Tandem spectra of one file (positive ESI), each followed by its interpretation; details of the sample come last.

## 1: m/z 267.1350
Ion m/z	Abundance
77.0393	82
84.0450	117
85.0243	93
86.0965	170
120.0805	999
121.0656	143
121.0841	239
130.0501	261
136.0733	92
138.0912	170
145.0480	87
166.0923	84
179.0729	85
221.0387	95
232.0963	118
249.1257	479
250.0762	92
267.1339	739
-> Likely formula C13H18N2O4 ([M+H]+, ion C13H19N2O4+). This scan alone may not settle the call. tR 71 s.
Peak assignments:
- 267.1339 precursor
- 232.0963 C13H14NO3+ loss of H2O + NH3
- 138.0912 C8H12NO+ loss of C5H7NO3
- 130.0501 C5H8NO3+ loss of C8H11NO
- 121.0656 C8H9O+ loss of C5H10N2O3
- 120.0805 C8H10N+ loss of C5H9NO4
- 86.0965 C5H12N+ loss of C8H7NO4
- 84.0450 C4H6NO+ loss of C9H13NO3
- 77.0393 C6H5+ loss of C7H14N2O4

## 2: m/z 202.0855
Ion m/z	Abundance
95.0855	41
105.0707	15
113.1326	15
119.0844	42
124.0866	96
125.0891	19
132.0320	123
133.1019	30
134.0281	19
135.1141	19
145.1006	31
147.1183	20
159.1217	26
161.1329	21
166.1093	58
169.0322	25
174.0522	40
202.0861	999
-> [M+H]+ of C7H12ClN5; best candidate, uncertain: Simazine, CCN=c1nc(Cl)[nH]c(=NCC)[nH]1. tR 196 s.

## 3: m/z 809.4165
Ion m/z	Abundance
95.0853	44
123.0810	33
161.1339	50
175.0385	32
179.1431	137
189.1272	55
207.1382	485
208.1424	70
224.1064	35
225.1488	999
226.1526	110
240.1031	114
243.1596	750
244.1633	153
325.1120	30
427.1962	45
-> Tentative composition C38H65O18+. tR 133 s.
Peak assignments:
- 427.1962 C21H31O9+
- 243.1596 C13H23O4+
- 225.1488 C13H21O3+
- 207.1382 C13H19O2+
- 189.1272 C13H17O+
- 179.1431 C12H19O+
- 95.0853 C7H11+

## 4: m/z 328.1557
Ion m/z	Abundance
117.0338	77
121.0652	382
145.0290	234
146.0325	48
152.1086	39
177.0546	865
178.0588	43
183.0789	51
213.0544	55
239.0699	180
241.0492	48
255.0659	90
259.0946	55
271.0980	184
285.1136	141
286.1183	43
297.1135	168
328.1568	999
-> Ranked ion formulas (unconfirmed): C19H22NO4+, score 0.35. Neutral losses: CH5N to 297.1135. Fragments with one fitting formula: 121.0652 C8H9O+. tR 216 s.

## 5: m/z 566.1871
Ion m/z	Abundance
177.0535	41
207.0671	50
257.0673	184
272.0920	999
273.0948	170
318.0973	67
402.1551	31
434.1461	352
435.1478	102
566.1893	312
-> Tentative composition C26H32NO13+. tR 194 s.
Peak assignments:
- 566.1893 precursor
- 434.1461 C21H24NO9+ loss of C5H8O4
- 318.0973 C16H16NO6+
- 272.0920 C15H14NO4+

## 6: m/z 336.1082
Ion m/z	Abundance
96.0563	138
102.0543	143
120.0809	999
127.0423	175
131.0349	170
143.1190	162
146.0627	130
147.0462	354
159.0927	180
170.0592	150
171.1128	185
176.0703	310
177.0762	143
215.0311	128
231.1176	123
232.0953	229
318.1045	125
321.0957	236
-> Fragments with one fitting formula: 120.0809 C8H10N+. Commonly read as 120.0809 (phenylalanine immonium), though other structures fit. tR 107 s.

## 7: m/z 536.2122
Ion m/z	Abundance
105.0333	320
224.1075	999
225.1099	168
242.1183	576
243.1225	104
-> Tentative composition C26H34NO11+. tR 153 s.
Peak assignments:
- 242.1183 C15H16NO2+
- 224.1075 C15H14NO+
- 105.0333 C7H5O+

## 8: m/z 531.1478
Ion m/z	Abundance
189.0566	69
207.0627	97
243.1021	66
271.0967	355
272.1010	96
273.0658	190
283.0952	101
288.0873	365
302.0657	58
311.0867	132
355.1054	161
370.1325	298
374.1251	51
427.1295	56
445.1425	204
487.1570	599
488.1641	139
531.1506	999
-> Neutral losses: CO2 to 487.1570. tR 217 s.

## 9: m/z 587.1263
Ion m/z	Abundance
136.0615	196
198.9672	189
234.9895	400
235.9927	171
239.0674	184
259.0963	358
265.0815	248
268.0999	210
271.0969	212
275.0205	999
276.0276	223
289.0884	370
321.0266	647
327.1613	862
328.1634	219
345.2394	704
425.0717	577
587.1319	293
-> Neutral losses: C6H10O5 to 425.0717. tR 37 s.

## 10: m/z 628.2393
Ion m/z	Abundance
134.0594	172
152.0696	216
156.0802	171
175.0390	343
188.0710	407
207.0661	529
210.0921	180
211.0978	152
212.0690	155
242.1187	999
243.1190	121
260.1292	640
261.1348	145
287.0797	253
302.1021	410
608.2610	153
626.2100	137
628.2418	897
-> Tentative composition C32H38NO12+. tR 186 s.
Peak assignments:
- 628.2418 precursor
- 302.1021 C16H16NO5+
- 287.0797 C15H13NO5+•
- 260.1292 C15H18NO3+
- 242.1187 C15H16NO2+
- 212.0690 C10H12O5+•
- 210.0921 C14H12NO+
- 207.0661 C11H11O4+
- 188.0710 C11H10NO2+
- 175.0390 C10H7O3+
- 156.0802 C11H10N+
- 134.0594 C8H8NO+

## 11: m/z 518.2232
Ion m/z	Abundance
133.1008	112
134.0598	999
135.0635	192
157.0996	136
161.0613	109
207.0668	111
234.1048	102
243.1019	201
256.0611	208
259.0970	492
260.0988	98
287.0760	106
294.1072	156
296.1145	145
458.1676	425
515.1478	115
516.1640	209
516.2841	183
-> Fragments with one fitting formula: 133.1008 C10H13+. tR 202 s.

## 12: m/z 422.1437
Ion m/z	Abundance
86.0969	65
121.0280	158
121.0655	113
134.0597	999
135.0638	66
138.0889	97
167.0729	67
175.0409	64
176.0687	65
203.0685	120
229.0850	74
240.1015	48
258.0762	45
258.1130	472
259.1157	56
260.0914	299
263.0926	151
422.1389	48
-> Likely formula C20H23NO9 ([M+H]+, ion C20H24NO9+). tR 126 s.
Peak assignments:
- 263.0926 C14H15O5+ loss of C6H9NO4
- 260.0914 C14H14NO4+ loss of C6H10O5
- 258.1130 C15H16NO3+ loss of C5H8O6
- 258.0762 C14H12NO4+ loss of C6H12O5
- 240.1015 C15H14NO2+ loss of C5H10O7
- 134.0597 C8H8NO+
- 121.0655 C8H9O+
- 121.0280 C7H5O2+
- 86.0969 C5H12N+

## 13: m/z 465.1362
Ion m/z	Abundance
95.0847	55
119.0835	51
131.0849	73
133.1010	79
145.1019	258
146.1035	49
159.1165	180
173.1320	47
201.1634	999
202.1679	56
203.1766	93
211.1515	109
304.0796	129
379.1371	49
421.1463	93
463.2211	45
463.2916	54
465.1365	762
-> Tentative composition C20H26NaO11+. This scan alone may not settle the call. tR 196 s.
Peak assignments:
- 465.1365 precursor
- 421.1463 C19H26NaO9+ loss of CO2
- 379.1371 C17H24NaO8+ loss of C3H2O3
- 304.0796 C12H16O9+•
- 201.1634 C15H21+
- 173.1320 C13H17+
- 159.1165 C12H15+
- 145.1019 C11H13+
- 133.1010 C10H13+
- 131.0849 C10H11+
- 95.0847 C7H11+

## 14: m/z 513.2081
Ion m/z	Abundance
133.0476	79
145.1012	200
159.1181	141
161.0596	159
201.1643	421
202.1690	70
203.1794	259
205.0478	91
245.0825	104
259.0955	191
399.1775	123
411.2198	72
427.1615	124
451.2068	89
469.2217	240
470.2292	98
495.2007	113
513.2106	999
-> Fragments with one fitting formula: 145.1012 C11H13+. tR 180 s.

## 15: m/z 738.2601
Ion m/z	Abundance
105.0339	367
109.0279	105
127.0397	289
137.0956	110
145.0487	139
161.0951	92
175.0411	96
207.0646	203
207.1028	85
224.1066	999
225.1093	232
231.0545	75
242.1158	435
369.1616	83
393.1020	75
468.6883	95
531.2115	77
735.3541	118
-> Fragments with one fitting formula: 127.0397 C6H7O3+. tR 193 s.

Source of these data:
Organism: Citrus sinensis
MS platform: maXis 4G
Study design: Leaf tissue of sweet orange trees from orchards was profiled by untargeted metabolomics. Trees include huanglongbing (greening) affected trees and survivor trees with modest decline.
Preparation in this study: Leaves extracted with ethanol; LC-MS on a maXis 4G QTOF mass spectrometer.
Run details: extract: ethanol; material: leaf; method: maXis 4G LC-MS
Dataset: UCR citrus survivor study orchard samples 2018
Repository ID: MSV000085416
